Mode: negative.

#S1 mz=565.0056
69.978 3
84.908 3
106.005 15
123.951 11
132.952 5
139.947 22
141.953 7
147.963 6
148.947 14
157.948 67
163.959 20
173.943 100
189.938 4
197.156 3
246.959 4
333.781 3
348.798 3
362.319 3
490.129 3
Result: Likely inorganic or metal-containing ion. Confidence 0.65.
